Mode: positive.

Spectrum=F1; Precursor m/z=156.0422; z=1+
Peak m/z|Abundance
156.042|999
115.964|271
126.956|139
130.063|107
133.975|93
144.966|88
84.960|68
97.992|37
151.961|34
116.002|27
No annotation. RT = 332 s

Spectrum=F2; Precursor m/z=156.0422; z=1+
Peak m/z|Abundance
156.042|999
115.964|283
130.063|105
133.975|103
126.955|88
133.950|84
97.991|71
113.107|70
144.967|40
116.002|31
No confident match or formula. RT = 405 s

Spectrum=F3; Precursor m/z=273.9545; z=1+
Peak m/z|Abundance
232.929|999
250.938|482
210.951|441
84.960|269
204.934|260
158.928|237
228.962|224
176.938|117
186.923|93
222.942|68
Reads as inorganic or metal-containing ion. RT = 369 s

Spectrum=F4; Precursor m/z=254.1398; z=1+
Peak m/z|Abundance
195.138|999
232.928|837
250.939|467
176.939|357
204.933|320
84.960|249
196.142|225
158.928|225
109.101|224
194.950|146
Unassigned. RT = 499 s

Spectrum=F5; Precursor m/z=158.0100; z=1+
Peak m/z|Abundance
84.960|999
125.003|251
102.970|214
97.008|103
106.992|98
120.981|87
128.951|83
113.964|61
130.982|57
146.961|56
Reads as inorganic or metal-containing ion. RT = 46 s

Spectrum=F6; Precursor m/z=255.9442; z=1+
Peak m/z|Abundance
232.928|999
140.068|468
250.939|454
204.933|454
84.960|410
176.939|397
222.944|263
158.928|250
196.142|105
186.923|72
Reads as inorganic or metal-containing ion. RT = 497 s

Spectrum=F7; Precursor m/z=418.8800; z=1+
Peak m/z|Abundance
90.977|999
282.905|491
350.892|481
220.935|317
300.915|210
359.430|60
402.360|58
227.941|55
Reads as inorganic or metal-containing ion. RT = 36 s

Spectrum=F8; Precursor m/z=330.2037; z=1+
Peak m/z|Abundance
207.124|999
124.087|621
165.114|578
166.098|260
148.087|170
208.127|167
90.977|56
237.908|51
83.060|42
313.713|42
Unknown. RT = 227 s

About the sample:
Mass spectrometer: Q Exactive
Run type: blank
Title: Marine DOM Hawaii K-Bay Survey
Keywords: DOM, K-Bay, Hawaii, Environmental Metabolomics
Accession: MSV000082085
